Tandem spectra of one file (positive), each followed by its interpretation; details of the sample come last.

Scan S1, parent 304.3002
- intense, > 33 %: 91.054 [C7H7+]	212.237 [C14H30N+ loss of C7H8]	304.300 [precursor]
Result: [M]+ of C21H38N: Benzododecinium, CCCCCCCCCCCC[N+](C)(C)Cc1ccccc1, or an isomer much like it. Likely class: Benzene and substituted derivatives. (p = 0.97). RT 350 s.
Ranked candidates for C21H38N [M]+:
  Benzododecinium, CCCCCCCCCCCC[N+](C)(C)Cc1ccccc1 0.97
  something else 0.03

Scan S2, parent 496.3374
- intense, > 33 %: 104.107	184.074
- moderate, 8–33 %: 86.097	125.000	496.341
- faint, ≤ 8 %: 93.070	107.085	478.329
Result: Small ions: 104.107 C5H14NO+, 93.070 C7H9+, 86.097 C5H12N+. Commonly read as 104.107 (choline), though other structures fit. RT 350 s.

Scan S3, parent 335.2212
- intense, > 33 %: 89.060	191.107 [C12H15O2+]	289.180 [C18H25O3+ loss of C2H6O]	335.221 [precursor]
- moderate, 8–33 %: 79.055 [C6H7+]	81.070 [C6H9+]	83.086 [C6H11+]	85.101 [C6H13+]	93.070 [C7H9+]	95.086 [C7H11+]	99.081 [C6H11O+]	107.086 [C8H11+]	109.065 [C7H9O+]	109.101 [C8H13+]	111.081 [C7H11O+]	121.065 [C8H9O+]	121.101	123.081	125.096	133.086	135.081	145.102 [C11H13+]	151.112 [C10H15O+]	157.086 [C8H13O3+]	163.075 [C10H11O2+]	163.112 [C11H15O+]	165.091 [C10H13O2+]	165.127 [C11H17O+]	177.091 [C11H13O2+]	179.107 [C11H15O2+]	195.123	205.123 [C13H17O2+]	207.102 [C12H15O3+]	243.175 [C17H23O+ loss of C3H8O3]	261.185 [C17H25O2+ loss of C3H6O2]
- faint, ≤ 8 %: 149.096 [C10H13O+]
Result: Likely formula C20H30O4 ([M+H]+, ion C20H31O4+). (p = 0.87). RT 351 s.

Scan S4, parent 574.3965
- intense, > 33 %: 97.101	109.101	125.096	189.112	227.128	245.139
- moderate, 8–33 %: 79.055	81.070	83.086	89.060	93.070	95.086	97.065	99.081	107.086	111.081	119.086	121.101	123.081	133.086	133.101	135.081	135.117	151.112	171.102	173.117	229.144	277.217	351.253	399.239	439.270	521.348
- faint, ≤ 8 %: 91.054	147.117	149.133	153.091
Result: Candidate ion formulas, none certain: C30H56NO9+ (score 0.77, explains 96%). Assuming C30H56NO9+: main product ions: 521.348 C30H49O7+, 399.239 C21H35O7+, 351.253 C21H35O4+, 277.217 C18H29O2+, 245.139 C12H21O5+, 229.144 C12H21O4+, 227.128 C12H19O4+, 189.112 C9H17O4+, 173.117 C9H17O3+, 171.102 C9H15O3+, 153.091 C9H13O2+, 151.112 C10H15O+, 149.133 C11H17+, 147.117 C11H15+, 135.117 C10H15+, 119.086 C9H11+, 111.081 C7H11O+, 109.101 C8H13+, 107.086 C8H11+, 99.081 C6H11O+, 97.101 C7H13+, 97.065 C6H9O+, 95.086 C7H11+, 93.070 C7H9+, 91.054 C7H7+, 89.060 C4H9O2+, 83.086 C6H11+, 81.070 C6H9+, 79.055 C6H7+. RT 351 s.

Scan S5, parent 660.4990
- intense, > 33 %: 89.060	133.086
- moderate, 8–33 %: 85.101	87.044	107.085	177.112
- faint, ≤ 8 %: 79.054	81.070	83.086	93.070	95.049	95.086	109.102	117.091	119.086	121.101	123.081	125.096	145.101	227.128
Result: Small ions: 119.086 C9H11+, 109.102 C8H13+, 107.085 C8H11+, 95.086 C7H11+, 93.070 C7H9+, 89.060 C4H9O2+, 87.044 C4H7O2+, 85.101 C6H13+, 83.086 C6H11+, 81.070 C6H9+. Commonly read as 89.060 (polyethylene glycol unit), though other structures fit. RT 351 s.

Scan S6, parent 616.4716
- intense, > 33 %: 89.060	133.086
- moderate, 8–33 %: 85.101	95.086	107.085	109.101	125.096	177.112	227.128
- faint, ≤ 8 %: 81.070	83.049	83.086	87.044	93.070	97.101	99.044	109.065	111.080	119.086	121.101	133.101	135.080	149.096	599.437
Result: Small ions: 149.096 C10H13O+, 111.080 C7H11O+, 109.101 C8H13+, 107.085 C8H11+, 97.101 C7H13+, 95.086 C7H11+, 93.070 C7H9+, 89.060 C4H9O2+, 87.044 C4H7O2+, 85.101 C6H13+, 81.070 C6H9+. Commonly read as 89.060 (polyethylene glycol unit), though other structures fit. RT 352 s.

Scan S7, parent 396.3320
- intense, > 33 %: 89.060 [C4H9O2+]	133.086	239.149 [C10H23O6+]
- moderate, 8–33 %: 85.101 [C6H13+]	177.112 [C8H17O4+]	379.306 [C20H43O6+ loss of NH3]
- faint, ≤ 8 %: 195.123 [C8H19O5+]
Result: Tentatively 2-[2-[2-[2-(2-decoxyethoxy)ethoxy]ethoxy]ethoxy]ethanol, CCCCCCCCCCOCCOCCOCCOCCOCCO or a related isomer (C20H42O6, [M+NH4]+). Likely class: Organooxygen compounds. (p = 0.50). RT 353 s.
Ranked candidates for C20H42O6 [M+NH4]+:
  2-[2-[2-[2-(2-decoxyethoxy)ethoxy]ethoxy]ethoxy]ethanol, CCCCCCCCCCOCCOCCOCCOCCOCCO 0.50
  CCCCC(C)CCCCOCCOCCOCCOCCOCCO 0.06
  CCCCCCC(C)CCOCCOCCOCCOCCOCCO 0.05
  CC(C)CCCCCCCOCCOCCOCCOCCOCCO 0.04
  CCCCCC(C)CCCOCCOCCOCCOCCOCCO 0.04
  something else 0.31

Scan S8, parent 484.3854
- intense, > 33 %: 89.060 [C4H9O2+]	133.086
- moderate, 8–33 %: 85.101 [C6H13+]	177.112 [C8H17O4+]	327.202 [C14H31O8+]	467.358 [C24H51O8+ loss of NH3]
Result: Tentatively CCCCCCCCCCOCCOCCOCCOCCOCCOCCOCCO or a related isomer (C24H50O8, [M+NH4]+). Likely class: Organooxygen compounds. (p = 0.65). RT 353 s.
Ranked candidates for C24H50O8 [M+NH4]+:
  CCCCCCCCCCOCCOCCOCCOCCOCCOCCOCCO 0.65
  something else 0.35

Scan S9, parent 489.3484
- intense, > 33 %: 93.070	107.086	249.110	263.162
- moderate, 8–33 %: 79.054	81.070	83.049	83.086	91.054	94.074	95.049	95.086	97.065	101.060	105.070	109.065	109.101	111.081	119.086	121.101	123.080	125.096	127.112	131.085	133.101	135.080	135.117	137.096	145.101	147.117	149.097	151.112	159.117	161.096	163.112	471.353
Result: Small ions: 163.112 C11H15O+, 159.117 C12H15+, 151.112 C10H15O+, 149.097 C10H13O+, 147.117 C11H15+, 145.101 C11H13+, 137.096 C9H13O+, 135.117 C10H15+, 131.085 C10H11+, 127.112 C8H15O+, 119.086 C9H11+, 111.081 C7H11O+, 109.101 C8H13+, 109.065 C7H9O+, 107.086 C8H11+, 105.070 C8H9+, 101.060 C5H9O2+, 97.065 C6H9O+, 95.086 C7H11+, 95.049 C6H7O+, 93.070 C7H9+, 91.054 C7H7+, 83.086 C6H11+, 83.049 C5H7O+, 81.070 C6H9+, 79.054 C6H7+. Commonly read as 91.054 (benzyl or tropylium), though other structures fit. RT 353 s.

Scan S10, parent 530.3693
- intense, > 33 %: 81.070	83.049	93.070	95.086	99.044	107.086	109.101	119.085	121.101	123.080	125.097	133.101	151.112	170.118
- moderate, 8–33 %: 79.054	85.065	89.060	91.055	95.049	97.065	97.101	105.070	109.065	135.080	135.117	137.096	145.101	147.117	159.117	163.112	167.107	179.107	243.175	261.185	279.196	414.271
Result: Candidate ion formulas, none certain: C28H52NO8+ (score 0.77, explains 100%). Assuming C28H52NO8+: fragments: 279.196 C17H27O3+, 261.185 C17H25O2+, 243.175 C17H23O+, 179.107 C11H15O2+, 170.118 C9H16NO2+, 167.107 C10H15O2+, 163.112 C11H15O+, 159.117 C12H15+, 151.112 C10H15O+, 147.117 C11H15+, 145.101 C11H13+, 137.096 C9H13O+, 135.117 C10H15+, 119.085 C9H11+, 109.101 C8H13+, 109.065 C7H9O+, 107.086 C8H11+, 105.070 C8H9+, 99.044 C5H7O2+, 97.101 C7H13+, 97.065 C6H9O+, 95.086 C7H11+, 95.049 C6H7O+, 93.070 C7H9+, 91.055 C7H7+, 85.065 C5H9O+, 83.049 C5H7O+, 81.070 C6H9+, 79.054 C6H7+. RT 354 s.

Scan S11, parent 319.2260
- intense, > 33 %: 89.060	319.225 [precursor]
- moderate, 8–33 %: 81.070 [C6H9+]	85.101 [C6H13+]	93.070 [C7H9+]	95.086 [C7H11+]	107.086 [C8H11+]	109.101 [C8H13+]	121.101	133.101	145.101 [C11H13+]	147.117 [C11H15+]	149.096 [C10H13O+]	151.097	165.127 [C11H17O+]	273.185	301.216
- faint, ≤ 8 %: 91.054 [C7H7+]	95.049 [C6H7O+]	97.065 [C6H9O+]	105.070 [C8H9+]	111.080 [C7H11O+]	119.085 [C9H11+]	123.117 [C9H15+]	131.085 [C10H11+]	133.086	135.080	135.117 [C10H15+]	157.102 [C12H13+]	159.117 [C12H15+]	161.133 [C12H17+]	163.112 [C11H15O+]	171.116 [C13H15+]	173.133 [C13H17+]	175.111 [C12H15O+]	255.211
Result: Tentative composition C18H32NaO3+. (p = 0.78). RT 355 s.

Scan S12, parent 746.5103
- intense, > 33 %: 97.101 [C7H13+]	109.101 [C8H13+]	125.096	189.112 [C9H17O4+]	227.128 [C12H19O4+]	399.238 [C21H35O7+]
- moderate, 8–33 %: 79.055 [C6H7+]	81.070 [C6H9+]	83.086 [C6H11+]	91.054 [C7H7+]	93.070 [C7H9+]	95.086 [C7H11+]	107.086 [C8H11+]	111.080 [C7H11O+]	121.101	123.081	133.101	135.081	147.117 [C11H15+]	151.112 [C10H15O+]	153.091 [C9H13O2+]	155.107 [C9H15O2+]	171.102 [C9H15O3+]	173.118 [C9H17O3+]	184.074 [C9H12O4+•]	277.218 [C18H29O2+]	381.228 [C21H33O6+]	383.242 [C21H35O6+]	423.276 [C24H39O6+]	439.270 [C24H39O7+]	521.346	553.340	593.368
- faint, ≤ 8 %: 99.081 [C6H11O+]	135.117 [C10H15+]	137.096 [C9H13O+]
Result: Tentative composition C39H72NO12+. A better scan would help confirm this. (p = 0.67). RT 355 s.

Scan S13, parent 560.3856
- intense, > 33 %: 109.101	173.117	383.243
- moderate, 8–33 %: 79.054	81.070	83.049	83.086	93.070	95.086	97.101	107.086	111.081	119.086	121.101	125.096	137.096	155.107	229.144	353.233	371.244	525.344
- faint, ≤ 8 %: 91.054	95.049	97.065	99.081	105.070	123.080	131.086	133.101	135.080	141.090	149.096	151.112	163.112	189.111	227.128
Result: Small ions: 163.112 C11H15O+, 155.107 C9H15O2+, 151.112 C10H15O+, 149.096 C10H13O+, 131.086 C10H11+, 119.086 C9H11+, 111.081 C7H11O+, 109.101 C8H13+, 107.086 C8H11+, 105.070 C8H9+, 99.081 C6H11O+, 97.101 C7H13+, 97.065 C6H9O+, 95.086 C7H11+, 95.049 C6H7O+, 93.070 C7H9+, 91.054 C7H7+, 83.086 C6H11+, 83.049 C5H7O+, 81.070 C6H9+, 79.054 C6H7+. RT 355 s.

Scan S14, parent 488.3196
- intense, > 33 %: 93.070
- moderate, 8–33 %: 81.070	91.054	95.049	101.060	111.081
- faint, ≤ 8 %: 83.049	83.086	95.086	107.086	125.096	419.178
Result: Small ions: 111.081 C7H11O+, 107.086 C8H11+, 101.060 C5H9O2+, 95.086 C7H11+, 95.049 C6H7O+, 93.070 C7H9+, 91.054 C7H7+, 83.086 C6H11+, 83.049 C5H7O+, 81.070 C6H9+. Commonly read as 91.054 (benzyl or tropylium), though other structures fit. Candidate ion formulas, none certain: C29H46NO3S+ (score 0.34, explains 90%). RT 356 s.

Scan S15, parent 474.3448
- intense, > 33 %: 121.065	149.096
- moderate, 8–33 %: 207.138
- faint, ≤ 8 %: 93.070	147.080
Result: Small ions: 149.096 C10H13O+, 121.065 C8H9O+, 93.070 C7H9+. Candidate ion formulas, none certain: C25H48NO7+ (score 0.40, explains 100%). RT 357 s.

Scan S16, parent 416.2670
- intense, > 33 %: 89.060 [C4H9O2+]	151.097 [C6H15O4+]	319.285 [C18H39O4+ loss of H3NO3S]
- moderate, 8–33 %: 85.101 [C6H13+]	133.086
- faint, ≤ 8 %: 97.101 [C7H13+]	99.117 [C7H15+]	107.070 [C4H11O3+]
Result: Tentatively 2-[2-(2-dodecoxyethoxy)ethoxy]ethyl hydrogen sulfate, CCCCCCCCCCCCOCCOCCOCCOS(=O)(=O)O or a related isomer (C18H38O7S, [M+NH4]+). Likely class: Organic sulfuric acids and derivatives. (p = 0.69). RT 357 s.
Ranked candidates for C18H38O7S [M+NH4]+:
  2-[2-(2-dodecoxyethoxy)ethoxy]ethyl hydrogen sulfate, CCCCCCCCCCCCOCCOCCOCCOS(=O)(=O)O 0.69
  something else 0.31

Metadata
Species named by the depositors: Homo sapiens
MS platform: Q Exactive
Run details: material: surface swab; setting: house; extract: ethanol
Data set: Homechem LCMS data
